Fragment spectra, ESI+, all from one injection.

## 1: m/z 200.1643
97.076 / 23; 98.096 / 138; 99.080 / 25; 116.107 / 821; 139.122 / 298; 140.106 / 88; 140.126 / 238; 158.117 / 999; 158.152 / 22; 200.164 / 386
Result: Likely formula C11H21NO2 ([M+H]+, ion C11H22NO2+). Confidence 0.74. RT 2848 s.
Peak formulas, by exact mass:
- 98.096 = C6H12N+
- 116.107 = C6H14NO+ loss of C5H8O
- 140.106 = C8H14NO+ loss of C3H8O
- 158.117 = C8H16NO2+ loss of C3H6
- 200.164 = C11H22NO2+ (precursor)

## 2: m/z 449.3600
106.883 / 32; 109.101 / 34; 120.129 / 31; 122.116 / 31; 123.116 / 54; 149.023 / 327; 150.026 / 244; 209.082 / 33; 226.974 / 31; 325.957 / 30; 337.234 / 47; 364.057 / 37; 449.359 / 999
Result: Composition C26H50NaO4+; not identified further. This ion alone may not settle the call. RT 2850 s.

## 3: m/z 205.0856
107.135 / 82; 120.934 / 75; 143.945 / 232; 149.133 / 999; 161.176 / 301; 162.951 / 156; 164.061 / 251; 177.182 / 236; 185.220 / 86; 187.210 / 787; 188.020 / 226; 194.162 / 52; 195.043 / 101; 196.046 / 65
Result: Composition C12H13O3+; not identified further. This scan alone may not settle the call. Some main peaks are unassigned, so the spectrum may be mixed. RT 2854 s.

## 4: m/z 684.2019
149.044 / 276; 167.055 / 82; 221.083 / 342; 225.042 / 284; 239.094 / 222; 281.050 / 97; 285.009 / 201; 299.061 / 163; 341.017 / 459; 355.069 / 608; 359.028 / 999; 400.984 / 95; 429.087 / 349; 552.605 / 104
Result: Likely siloxane background ion. Confidence 0.95. RT 2904 s.

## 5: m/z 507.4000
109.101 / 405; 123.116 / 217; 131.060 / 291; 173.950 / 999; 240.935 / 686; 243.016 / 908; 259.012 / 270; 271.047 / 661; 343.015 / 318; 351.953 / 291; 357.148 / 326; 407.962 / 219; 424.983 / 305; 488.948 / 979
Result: By mass alone: 123.116 C9H15+. No confident formula. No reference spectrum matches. RT 2913 s.

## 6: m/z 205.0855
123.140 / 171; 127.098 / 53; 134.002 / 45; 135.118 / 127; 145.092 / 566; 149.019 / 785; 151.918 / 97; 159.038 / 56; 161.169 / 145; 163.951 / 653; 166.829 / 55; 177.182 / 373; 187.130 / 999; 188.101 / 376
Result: Composition C12H13O3+; not identified further. This scan alone may not settle the call. Some main peaks are unassigned, so the spectrum may be mixed. RT 2919 s.

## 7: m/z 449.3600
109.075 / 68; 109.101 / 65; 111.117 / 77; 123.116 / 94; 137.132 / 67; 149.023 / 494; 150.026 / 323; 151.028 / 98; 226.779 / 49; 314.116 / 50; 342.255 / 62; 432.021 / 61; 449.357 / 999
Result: By mass alone: 111.117 C8H15+, 109.101 C8H13+. No confident formula. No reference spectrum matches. RT 2920 s.

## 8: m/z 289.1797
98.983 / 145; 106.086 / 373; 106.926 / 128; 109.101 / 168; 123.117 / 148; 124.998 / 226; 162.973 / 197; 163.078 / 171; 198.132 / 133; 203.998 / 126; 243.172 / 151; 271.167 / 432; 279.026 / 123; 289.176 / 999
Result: Tentative composition C18H25O3+. RT 2934 s.

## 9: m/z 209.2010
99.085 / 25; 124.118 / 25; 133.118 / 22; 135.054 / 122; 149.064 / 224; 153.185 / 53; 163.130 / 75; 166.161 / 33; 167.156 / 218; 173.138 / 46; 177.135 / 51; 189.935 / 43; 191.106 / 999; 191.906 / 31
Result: Composition C13H25N2+; not identified further. This scan alone may not settle the call. Some main peaks are unassigned, so the spectrum may be mixed. RT 2953 s.

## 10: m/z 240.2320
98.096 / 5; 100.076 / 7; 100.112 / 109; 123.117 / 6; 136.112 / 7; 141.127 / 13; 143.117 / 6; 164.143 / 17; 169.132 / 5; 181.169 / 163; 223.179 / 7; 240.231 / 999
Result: Tentative composition C15H30NO+. RT 2953 s.

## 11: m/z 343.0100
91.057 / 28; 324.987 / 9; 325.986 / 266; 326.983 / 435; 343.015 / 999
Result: Likely inorganic or metal-containing ion. Confidence 0.80. RT 2979 s.

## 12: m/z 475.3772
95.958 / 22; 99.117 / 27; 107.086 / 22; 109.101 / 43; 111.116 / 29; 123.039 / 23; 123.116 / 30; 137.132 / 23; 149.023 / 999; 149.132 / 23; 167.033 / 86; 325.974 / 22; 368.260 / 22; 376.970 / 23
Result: Likely formula C30H50O4 ([M+H]+, ion C30H51O4+). Likely class: Benzene and substituted derivatives. Confidence 0.94. RT 2998 s.
Candidates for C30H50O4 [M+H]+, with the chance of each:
- Diundecyl phthalate, CCCCCCCCCCCOC(=O)c1ccccc1C(=O)OCCCCCCCCCCC 0.30
- bis(9-methyldecyl) benzene-1,2-dicarboxylate, CC(C)CCCCCCCCOC(=O)c1ccccc1C(=O)OCCCCCCCCC(C)C 0.11
- 2-docosoxycarbonylbenzoic acid, CCCCCCCCCCCCCCCCCCCCCCOC(=O)c1ccccc1C(=O)O 0.08
- 1-O-decyl 2-O-dodecyl benzene-1,2-dicarboxylate, CCCCCCCCCCCCOC(=O)c1ccccc1C(=O)OCCCCCCCCCC 0.05
- diundecan-2-yl benzene-1,2-dicarboxylate, CCCCCCCCCC(C)OC(=O)c1ccccc1C(=O)OC(C)CCCCCCCCC 0.04
- not listed 0.42
Peak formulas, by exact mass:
- 109.101 = C8H13+
- 149.023 = C8H5O3+
- 167.033 = C8H7O4+

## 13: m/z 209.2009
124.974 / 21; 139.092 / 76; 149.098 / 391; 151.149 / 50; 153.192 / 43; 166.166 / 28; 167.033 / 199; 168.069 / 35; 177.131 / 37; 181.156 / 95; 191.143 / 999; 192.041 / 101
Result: Composition C13H25N2+; not identified further. This scan alone may not settle the call. Some main peaks are unassigned, so the spectrum may be mixed. RT 3018 s.

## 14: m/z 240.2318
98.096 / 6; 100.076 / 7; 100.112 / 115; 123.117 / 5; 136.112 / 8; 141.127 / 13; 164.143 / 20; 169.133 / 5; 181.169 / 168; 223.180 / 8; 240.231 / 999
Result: Tentative composition C15H30NO+. RT 3018 s.

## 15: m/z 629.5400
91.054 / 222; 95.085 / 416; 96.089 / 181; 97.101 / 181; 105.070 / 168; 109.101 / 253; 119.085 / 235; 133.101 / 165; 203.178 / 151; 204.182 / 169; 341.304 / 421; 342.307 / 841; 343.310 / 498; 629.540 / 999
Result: By mass alone: 133.101 C10H13+, 119.085 C9H11+, 109.101 C8H13+, 105.070 C8H9+, 97.101 C7H13+, 95.085 C7H11+, 91.054 C7H7+. Often a marker: 91.054 (benzyl or tropylium); isomers are possible. No confident formula. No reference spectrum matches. RT 3022 s.

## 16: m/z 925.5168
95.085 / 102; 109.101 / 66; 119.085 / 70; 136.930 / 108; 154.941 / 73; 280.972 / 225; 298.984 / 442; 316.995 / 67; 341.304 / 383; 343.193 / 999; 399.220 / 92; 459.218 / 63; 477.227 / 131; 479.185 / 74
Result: By mass alone: 119.085 C9H11+, 109.101 C8H13+, 95.085 C7H11+. No confident formula. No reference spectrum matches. RT 3025 s.

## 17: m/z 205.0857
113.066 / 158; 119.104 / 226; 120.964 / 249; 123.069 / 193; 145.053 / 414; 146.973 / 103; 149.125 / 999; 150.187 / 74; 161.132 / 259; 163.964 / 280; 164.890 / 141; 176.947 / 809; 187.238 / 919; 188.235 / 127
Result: Composition C12H13O3+; not identified further. This scan alone may not settle the call. Some main peaks are unassigned, so the spectrum may be mixed. RT 3065 s.

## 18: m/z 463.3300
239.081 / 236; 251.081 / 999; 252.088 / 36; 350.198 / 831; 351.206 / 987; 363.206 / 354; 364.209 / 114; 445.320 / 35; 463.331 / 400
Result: Tentatively 1,4-bis(octylamino)anthracene-9,10-dione, CCCCCCCCNc1ccc(NCCCCCCCC)c2c1C(=O)c1ccccc1C2=O or a related isomer (C30H42N2O2, [M+H]+). Likely class: Anthracenes. Confidence 0.53. RT 3065 s.
Candidates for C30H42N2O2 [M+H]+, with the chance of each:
- 1,4-bis(octylamino)anthracene-9,10-dione, CCCCCCCCNc1ccc(NCCCCCCCC)c2c1C(=O)c1ccccc1C2=O 0.20
- 1,4-bis(2-ethylhexylamino)anthracene-9,10-dione, CCCCC(CC)CNc1ccc(NCC(CC)CCCC)c2c1C(=O)c1ccccc1C2=O 0.20
- not listed 0.60
Peak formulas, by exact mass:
- 239.081 = C14H11N2O2+
- 251.081 = C15H11N2O2+
- 351.206 = C22H27N2O2+
- 363.206 = C23H27N2O2+
- 463.331 = C30H43N2O2+ (precursor)

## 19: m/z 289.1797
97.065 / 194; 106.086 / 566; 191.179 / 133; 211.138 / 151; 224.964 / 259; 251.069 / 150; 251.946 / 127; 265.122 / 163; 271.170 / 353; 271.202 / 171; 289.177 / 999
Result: Tentative composition C18H25O3+. RT 3066 s.

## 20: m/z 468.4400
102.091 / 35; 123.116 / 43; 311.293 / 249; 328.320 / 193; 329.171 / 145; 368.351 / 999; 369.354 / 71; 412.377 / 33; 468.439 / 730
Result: Tentative composition C29H58NO3+. Confidence 0.60. RT 3082 s.
Candidates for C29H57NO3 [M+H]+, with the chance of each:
- CCCCCCCCCCCCCCCCCC(=O)OCCN1C(C)(C)CC(O)CC1(C)C 0.46
- not listed 0.54
Peak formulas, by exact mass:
- 123.116 = C9H15+
- 311.293 = C20H39O2+
- 328.320 = C20H42NO2+
- 368.351 = C23H46NO2+
- 468.439 = C29H58NO3+ (precursor)

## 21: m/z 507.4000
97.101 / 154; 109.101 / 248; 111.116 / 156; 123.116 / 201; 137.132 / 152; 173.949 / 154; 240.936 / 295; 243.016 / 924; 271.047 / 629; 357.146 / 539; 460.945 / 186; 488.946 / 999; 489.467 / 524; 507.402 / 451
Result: By mass alone: 137.132 C10H17+, 111.116 C8H15+, 109.101 C8H13+, 97.101 C7H13+. No confident formula. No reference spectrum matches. RT 3083 s.

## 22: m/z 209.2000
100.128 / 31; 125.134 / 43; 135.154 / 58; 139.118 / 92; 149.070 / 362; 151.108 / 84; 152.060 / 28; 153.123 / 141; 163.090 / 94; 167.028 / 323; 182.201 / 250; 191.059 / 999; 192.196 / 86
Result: Composition C13H25N2+; not identified further. This scan alone may not settle the call. Some main peaks are unassigned, so the spectrum may be mixed. RT 3120 s.

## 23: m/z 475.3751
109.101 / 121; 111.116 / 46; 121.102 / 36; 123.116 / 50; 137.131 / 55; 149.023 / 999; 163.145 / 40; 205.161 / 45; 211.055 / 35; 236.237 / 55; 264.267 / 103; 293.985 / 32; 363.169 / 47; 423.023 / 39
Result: Likely formula C30H50O4 ([M+H]+, ion C30H51O4+). Likely class: Benzene and substituted derivatives. Confidence 0.92. RT 3126 s.
Candidates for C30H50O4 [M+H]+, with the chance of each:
- Diundecyl phthalate, CCCCCCCCCCCOC(=O)c1ccccc1C(=O)OCCCCCCCCCCC 0.30
- bis(9-methyldecyl) benzene-1,2-dicarboxylate, CC(C)CCCCCCCCOC(=O)c1ccccc1C(=O)OCCCCCCCCC(C)C 0.11
- 2-docosoxycarbonylbenzoic acid, CCCCCCCCCCCCCCCCCCCCCCOC(=O)c1ccccc1C(=O)O 0.08
- 1-O-decyl 2-O-dodecyl benzene-1,2-dicarboxylate, CCCCCCCCCCCCOC(=O)c1ccccc1C(=O)OCCCCCCCCCC 0.05
- diundecan-2-yl benzene-1,2-dicarboxylate, CCCCCCCCCC(C)OC(=O)c1ccccc1C(=O)OC(C)CCCCCCCCC 0.04
- not listed 0.42
Peak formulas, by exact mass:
- 109.101 = C8H13+
- 111.116 = C8H15+
- 123.116 = C9H15+
- 137.131 = C10H17+
- 149.023 = C8H5O3+

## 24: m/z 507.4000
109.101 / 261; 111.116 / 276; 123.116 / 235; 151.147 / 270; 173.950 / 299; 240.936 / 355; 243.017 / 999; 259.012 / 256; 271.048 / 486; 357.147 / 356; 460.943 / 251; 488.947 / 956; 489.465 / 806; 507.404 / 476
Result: By mass alone: 123.116 C9H15+, 111.116 C8H15+, 109.101 C8H13+. No confident formula. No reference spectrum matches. RT 3143 s.

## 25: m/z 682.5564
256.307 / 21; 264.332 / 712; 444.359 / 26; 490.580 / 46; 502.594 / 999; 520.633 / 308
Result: Composition C40H76NO7+; not identified further. This scan alone may not settle the call. Some main peaks are unassigned, so the spectrum may be mixed. RT 3147 s.

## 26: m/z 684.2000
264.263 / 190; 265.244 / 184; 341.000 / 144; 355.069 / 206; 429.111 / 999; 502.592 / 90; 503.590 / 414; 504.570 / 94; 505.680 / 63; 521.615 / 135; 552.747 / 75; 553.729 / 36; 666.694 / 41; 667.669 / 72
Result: Likely siloxane background ion. This scan alone may not settle the call. Confidence 0.93. RT 3160 s.

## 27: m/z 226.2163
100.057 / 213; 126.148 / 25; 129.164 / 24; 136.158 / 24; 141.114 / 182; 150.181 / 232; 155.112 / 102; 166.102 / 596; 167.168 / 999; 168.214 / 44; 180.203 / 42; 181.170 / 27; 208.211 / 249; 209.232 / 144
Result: Tentative composition C14H28NO+. Some main peaks are unassigned, so the spectrum may be mixed. RT 3214 s.

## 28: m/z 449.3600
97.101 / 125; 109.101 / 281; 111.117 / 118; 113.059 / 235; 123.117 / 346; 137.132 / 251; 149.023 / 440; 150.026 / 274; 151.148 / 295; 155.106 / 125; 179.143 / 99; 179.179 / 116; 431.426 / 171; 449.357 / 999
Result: By mass alone: 151.148 C11H19+, 137.132 C10H17+, 123.117 C9H15+, 111.117 C8H15+, 109.101 C8H13+, 97.101 C7H13+. No confident formula. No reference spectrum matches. RT 3214 s.

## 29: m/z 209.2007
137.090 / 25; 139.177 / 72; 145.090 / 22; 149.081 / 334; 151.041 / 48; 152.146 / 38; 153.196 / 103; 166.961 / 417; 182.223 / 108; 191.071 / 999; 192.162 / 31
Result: Composition C13H25N2+; not identified further. This scan alone may not settle the call. Some main peaks are unassigned, so the spectrum may be mixed. RT 3230 s.

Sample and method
Organism or sample type: Homo sapiens
Mass spectrometer: LTQ Orbitrap Velos
Material: primary lung fibroblasts
Time: 36 h
Treatment: icMERS-CoV infection
Method: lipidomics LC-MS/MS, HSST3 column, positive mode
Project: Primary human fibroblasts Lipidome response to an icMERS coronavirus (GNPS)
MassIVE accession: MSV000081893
